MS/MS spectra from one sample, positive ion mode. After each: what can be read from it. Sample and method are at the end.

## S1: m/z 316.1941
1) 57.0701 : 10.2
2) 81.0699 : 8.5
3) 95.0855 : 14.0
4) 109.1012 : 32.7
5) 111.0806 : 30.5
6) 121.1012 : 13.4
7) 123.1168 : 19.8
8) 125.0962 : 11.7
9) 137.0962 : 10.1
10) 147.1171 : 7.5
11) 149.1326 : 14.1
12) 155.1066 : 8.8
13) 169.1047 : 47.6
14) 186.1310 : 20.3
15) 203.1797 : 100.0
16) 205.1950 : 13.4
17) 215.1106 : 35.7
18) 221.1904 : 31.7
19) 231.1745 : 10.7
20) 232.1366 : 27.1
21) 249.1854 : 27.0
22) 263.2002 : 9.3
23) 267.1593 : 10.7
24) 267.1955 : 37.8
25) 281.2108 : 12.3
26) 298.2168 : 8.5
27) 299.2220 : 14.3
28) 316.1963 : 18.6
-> Assigned ions: 203.1797 C15H23+, 169.1047 C10H17S+. Likely formula C16H29NO3S ([M+H]+, ion C16H30NO3S+). (p = 0.81). tR 19.6 min.

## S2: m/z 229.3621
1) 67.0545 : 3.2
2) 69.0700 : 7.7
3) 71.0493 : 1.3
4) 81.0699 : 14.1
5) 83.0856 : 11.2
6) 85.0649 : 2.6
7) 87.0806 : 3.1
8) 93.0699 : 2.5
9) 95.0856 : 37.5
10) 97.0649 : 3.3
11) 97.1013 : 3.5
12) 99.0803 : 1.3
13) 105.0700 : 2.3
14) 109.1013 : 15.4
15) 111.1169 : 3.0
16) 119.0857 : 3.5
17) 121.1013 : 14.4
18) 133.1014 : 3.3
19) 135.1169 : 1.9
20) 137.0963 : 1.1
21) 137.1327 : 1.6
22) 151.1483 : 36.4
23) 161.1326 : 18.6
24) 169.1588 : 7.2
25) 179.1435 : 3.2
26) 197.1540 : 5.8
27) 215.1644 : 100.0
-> Not annotated. tR 19.7 min.

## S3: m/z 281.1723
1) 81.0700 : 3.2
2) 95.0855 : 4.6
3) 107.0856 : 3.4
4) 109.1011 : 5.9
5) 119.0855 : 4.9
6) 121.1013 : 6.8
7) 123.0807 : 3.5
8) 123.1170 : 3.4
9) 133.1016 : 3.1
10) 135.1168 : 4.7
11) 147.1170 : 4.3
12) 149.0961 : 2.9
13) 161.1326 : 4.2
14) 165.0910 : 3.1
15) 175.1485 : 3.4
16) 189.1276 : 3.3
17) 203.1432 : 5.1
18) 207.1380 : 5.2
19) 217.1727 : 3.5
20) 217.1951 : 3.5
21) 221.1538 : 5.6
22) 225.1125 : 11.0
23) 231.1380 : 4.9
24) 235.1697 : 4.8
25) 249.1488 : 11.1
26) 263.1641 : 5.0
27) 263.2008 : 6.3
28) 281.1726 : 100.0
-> Composition C14H26NaO4+; not identified further. This ion alone may not settle the call. (p = 0.98). tR 19.7 min.

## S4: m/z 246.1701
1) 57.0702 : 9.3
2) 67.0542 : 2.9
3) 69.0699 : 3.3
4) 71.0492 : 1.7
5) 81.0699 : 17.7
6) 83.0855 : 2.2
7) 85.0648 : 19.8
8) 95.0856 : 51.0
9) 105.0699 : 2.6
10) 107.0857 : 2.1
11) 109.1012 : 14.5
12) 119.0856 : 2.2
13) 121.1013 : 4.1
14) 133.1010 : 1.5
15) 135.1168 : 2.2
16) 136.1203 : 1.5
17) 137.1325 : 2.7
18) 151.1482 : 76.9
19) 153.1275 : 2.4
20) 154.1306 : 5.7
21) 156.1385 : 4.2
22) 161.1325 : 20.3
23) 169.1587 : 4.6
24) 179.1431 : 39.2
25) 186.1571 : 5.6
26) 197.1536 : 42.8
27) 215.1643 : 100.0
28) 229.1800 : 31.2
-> Fragments: 151.1482 C11H19+, 95.0856 C7H11+, 85.0648 C5H9O+, 81.0699 C6H9+. Ion formula probably C12H24NO4+. tR 20.1 min.

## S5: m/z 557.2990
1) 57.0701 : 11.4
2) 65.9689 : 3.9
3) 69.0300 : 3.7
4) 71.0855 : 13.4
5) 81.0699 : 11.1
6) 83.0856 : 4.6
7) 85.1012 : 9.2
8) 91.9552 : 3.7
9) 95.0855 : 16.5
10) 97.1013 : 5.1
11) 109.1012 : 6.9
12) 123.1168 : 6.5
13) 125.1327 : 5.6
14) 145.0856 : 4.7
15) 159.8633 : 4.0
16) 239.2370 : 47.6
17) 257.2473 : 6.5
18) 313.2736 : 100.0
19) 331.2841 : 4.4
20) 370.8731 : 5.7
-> Peaks explained: 313.2736 C19H37O3+, 239.2370 C16H31O+, 95.0855 C7H11+, 81.0699 C6H9+, 71.0855 C5H11+, 57.0701 C4H9+. Probably SQMG 16:0, C25H48O11S, as [M+H]+. (p = 0.74). tR 20.5 min.

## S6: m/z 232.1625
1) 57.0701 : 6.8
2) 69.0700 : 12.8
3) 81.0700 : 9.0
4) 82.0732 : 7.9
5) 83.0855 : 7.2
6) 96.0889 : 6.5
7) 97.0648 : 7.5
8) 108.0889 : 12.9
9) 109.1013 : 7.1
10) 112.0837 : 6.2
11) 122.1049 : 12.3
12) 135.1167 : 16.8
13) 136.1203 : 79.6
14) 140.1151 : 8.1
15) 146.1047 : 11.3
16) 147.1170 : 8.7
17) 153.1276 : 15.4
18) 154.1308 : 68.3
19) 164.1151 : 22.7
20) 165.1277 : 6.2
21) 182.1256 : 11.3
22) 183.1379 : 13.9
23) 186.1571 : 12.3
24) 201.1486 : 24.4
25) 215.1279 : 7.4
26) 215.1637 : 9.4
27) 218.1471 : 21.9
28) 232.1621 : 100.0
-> Composition C12H23O4+; not identified further. The selected precursor is its M+1 isotope peak. tR 20.8 min.

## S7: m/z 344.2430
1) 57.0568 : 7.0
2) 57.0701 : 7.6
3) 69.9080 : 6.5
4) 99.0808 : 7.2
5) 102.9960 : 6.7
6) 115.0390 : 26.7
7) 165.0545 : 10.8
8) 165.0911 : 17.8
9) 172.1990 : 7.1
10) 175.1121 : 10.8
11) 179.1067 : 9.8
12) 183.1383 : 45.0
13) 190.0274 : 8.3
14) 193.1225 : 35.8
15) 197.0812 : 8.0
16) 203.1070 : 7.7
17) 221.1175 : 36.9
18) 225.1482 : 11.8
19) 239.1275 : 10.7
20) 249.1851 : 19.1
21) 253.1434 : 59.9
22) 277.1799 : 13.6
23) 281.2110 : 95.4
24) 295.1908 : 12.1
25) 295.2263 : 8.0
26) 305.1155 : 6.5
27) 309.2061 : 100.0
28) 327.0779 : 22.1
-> Likely formula C18H30O5 ([M+NH4]+, ion C18H34NO5+). (p = 0.86). tR 21.0 min.

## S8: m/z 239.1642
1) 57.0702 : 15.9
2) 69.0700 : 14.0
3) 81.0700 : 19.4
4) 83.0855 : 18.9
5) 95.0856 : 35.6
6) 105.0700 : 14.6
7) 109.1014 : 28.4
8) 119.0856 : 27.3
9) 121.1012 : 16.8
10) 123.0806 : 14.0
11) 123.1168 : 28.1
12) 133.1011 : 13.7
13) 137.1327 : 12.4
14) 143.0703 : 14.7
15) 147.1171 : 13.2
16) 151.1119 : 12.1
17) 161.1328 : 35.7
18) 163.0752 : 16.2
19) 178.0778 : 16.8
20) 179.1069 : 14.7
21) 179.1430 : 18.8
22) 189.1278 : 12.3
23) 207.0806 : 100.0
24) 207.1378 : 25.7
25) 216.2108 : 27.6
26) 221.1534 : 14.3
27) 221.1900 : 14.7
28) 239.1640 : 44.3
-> Fragments: 207.1378 C13H19O2+, 161.1328 C12H17+, 123.1168 C9H15+, 119.0856 C9H11+, 109.1014 C8H13+, 95.0856 C7H11+. Composition C14H23O3+; not identified further. (p = 1.00). tR 21.2 min.

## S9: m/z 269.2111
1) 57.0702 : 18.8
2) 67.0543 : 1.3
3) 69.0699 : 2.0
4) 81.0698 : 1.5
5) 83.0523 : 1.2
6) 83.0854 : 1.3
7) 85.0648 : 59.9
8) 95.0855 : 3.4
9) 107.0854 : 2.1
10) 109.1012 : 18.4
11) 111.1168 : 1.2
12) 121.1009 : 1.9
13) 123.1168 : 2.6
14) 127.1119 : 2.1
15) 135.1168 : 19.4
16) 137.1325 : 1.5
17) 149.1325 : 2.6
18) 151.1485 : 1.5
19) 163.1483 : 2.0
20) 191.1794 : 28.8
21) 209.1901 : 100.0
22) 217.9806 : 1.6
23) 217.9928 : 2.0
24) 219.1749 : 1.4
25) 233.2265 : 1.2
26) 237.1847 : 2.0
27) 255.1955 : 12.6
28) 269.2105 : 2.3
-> Assigned ions: 209.1901 C14H25O+, 191.1794 C14H23+, 135.1168 C10H15+, 85.0648 C5H9O+. Likely formula C16H28O3 ([M+H]+, ion C16H29O3+). (p = 0.81). tR 21.9 min.

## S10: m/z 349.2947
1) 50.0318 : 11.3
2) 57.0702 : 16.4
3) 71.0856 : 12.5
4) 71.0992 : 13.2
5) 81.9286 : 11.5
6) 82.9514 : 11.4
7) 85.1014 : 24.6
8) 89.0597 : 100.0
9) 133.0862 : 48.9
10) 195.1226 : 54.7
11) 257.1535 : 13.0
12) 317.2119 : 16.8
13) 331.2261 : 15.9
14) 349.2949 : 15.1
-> Assigned ions: 195.1226 C8H19O5+, 85.1014 C6H13+, 57.0702 C4H9+. Tentatively 2-[2-[2-(2-undecoxyethoxy)ethoxy]ethoxy]ethanol, CCCCCCCCCCCOCCOCCOCCOCCO or a related isomer (C19H40O5, [M+H]+). Likely class: Organooxygen compounds. (p = 0.69). tR 22.3 min.
Structure candidates for C19H40O5 [M+H]+, most likely first: 2-[2-[2-(2-undecoxyethoxy)ethoxy]ethoxy]ethanol, CCCCCCCCCCCOCCOCCOCCOCCO: 0.69 | something else: 0.31

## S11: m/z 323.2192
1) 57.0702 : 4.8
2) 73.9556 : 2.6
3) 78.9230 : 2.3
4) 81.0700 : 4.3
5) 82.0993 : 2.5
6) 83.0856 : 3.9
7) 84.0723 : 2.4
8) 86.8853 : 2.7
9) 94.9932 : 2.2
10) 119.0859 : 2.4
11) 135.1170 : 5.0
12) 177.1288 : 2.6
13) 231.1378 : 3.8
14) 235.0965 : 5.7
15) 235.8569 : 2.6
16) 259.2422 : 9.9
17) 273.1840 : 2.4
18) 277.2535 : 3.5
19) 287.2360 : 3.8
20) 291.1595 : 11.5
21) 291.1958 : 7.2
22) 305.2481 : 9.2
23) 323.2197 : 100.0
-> Composition C17H32NaO4+; not identified further. This ion alone may not settle the call. tR 22.5 min.

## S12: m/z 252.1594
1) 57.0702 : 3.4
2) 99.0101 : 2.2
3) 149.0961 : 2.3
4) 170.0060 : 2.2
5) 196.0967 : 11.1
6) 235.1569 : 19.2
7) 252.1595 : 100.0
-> Fragment formulas: 196.0967 C10H14NO3+, 149.0961 C10H13O+, 57.0702 C4H9+. Likely 2,6-Di-tert-butyl-4-nitrophenol, CC(C)(C)c1cc([N+](=O)[O-])cc(C(C)(C)C)c1O (C14H21NO3, [M+H]+). Likely class: Benzene and substituted derivatives. (p = 0.79). tR 22.6 min.
Structure candidates for C14H21NO3 [M+H]+, most likely first: 2,6-Di-tert-butyl-4-nitrophenol, CC(C)(C)c1cc([N+](=O)[O-])cc(C(C)(C)C)c1O: 0.79 | 3,5-ditert-butyl-4-nitrophenol, CC(C)(C)c1cc(O)cc(C(C)(C)C)c1[N+](=O)[O-]: 0.03 | something else: 0.18

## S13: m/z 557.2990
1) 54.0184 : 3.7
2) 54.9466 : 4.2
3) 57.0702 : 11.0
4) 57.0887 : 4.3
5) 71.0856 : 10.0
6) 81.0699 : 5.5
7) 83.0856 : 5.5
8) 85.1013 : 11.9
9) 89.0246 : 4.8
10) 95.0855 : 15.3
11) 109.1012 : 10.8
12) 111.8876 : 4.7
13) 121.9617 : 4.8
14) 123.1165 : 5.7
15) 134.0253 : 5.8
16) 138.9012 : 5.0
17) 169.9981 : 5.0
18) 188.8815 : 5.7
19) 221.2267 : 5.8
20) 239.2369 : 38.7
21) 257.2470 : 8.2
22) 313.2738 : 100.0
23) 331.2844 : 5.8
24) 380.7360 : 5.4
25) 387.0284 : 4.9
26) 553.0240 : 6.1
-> Fragment formulas: 313.2738 C19H37O3+, 239.2369 C16H31O+, 95.0855 C7H11+. Probably SQMG 16:0, C25H48O11S, as [M+H]+. (p = 0.72). tR 22.6 min.

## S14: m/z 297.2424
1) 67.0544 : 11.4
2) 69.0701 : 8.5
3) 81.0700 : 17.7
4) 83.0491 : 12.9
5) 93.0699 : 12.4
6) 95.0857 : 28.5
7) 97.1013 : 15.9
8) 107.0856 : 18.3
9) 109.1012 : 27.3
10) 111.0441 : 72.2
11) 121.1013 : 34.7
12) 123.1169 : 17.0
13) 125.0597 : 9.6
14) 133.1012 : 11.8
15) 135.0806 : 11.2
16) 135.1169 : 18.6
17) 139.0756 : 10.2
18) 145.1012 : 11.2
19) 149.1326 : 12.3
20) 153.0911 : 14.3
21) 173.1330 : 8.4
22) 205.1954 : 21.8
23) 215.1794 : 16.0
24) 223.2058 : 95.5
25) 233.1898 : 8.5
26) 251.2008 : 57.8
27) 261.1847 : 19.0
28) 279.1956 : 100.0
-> Main product ions: 251.2008 C16H27O2+, 223.2058 C15H27O+, 111.0441 C6H7O2+. Composition C18H33O3+; not identified further. (p = 1.00). tR 22.9 min.

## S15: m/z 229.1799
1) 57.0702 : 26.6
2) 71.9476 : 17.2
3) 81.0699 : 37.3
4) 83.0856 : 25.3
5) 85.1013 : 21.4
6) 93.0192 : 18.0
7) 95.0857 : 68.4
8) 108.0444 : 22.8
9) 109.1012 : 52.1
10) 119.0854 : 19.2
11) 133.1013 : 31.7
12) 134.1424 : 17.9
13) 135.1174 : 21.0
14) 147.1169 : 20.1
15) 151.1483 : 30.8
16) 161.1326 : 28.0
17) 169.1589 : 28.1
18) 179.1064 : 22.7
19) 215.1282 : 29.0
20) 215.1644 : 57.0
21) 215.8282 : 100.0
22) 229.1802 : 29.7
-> Fragment formulas: 215.1644 C12H23O3+, 109.1012 C8H13+, 95.0857 C7H11+, 81.0699 C6H9+. Likely formula C13H24O3 ([M+H]+, ion C13H25O3+). (p = 0.85). tR 22.9 min.

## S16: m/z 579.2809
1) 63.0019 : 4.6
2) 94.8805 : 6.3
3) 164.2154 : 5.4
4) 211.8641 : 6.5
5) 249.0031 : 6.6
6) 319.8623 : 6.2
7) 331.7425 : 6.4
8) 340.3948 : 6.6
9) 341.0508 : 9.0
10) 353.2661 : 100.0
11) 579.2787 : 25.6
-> Likely formula C25H48O11S ([M+Na]+, ion C25H48NaO11S+). Likely class: Glycerolipids. This ion alone may not settle the call. (p = 0.78). tR 23.1 min.

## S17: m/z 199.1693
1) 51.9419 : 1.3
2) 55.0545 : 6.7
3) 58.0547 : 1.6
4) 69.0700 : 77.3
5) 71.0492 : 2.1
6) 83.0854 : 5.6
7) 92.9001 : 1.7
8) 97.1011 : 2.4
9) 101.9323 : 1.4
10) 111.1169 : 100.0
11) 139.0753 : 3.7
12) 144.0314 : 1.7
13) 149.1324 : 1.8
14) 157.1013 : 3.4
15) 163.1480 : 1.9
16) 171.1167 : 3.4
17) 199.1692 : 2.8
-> Assigned ions: 111.1169 C8H15+, 69.0700 C5H9+. Likely formula C12H22O2 ([M+H]+, ion C12H23O2+). (p = 0.86). tR 23.3 min.

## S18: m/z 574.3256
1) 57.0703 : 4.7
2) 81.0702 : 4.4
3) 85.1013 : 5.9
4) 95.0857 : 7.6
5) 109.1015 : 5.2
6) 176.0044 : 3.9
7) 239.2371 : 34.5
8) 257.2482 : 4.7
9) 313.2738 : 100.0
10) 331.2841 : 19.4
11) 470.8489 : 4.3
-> Fragments: 331.2841 C19H39O4+, 313.2738 C19H37O3+, 239.2371 C16H31O+. Tentatively the lipid SQMG 16:0 (C25H48O11S, [M+NH4]+). (p = 0.58). tR 23.3 min.

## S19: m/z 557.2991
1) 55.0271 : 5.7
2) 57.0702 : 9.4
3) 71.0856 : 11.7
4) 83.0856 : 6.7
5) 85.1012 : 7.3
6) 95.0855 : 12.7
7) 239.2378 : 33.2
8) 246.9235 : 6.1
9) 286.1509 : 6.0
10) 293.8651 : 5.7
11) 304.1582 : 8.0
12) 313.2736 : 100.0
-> Assigned ions: 313.2736 C19H37O3+, 239.2378 C16H31O+, 95.0855 C7H11+, 71.0856 C5H11+. Likely formula C25H48O11S ([M+H]+, ion C25H49O11S+). Likely class: Glycerolipids. (p = 0.90). tR 23.3 min.

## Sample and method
Source given for the study: environmental samples
Study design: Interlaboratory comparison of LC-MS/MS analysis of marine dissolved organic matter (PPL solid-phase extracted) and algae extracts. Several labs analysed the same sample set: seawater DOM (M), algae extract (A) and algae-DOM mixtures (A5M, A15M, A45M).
This injection: method: laboratory 24; extract: PPL solid-phase extraction; material: algae extract 5% in marine DOM
Project: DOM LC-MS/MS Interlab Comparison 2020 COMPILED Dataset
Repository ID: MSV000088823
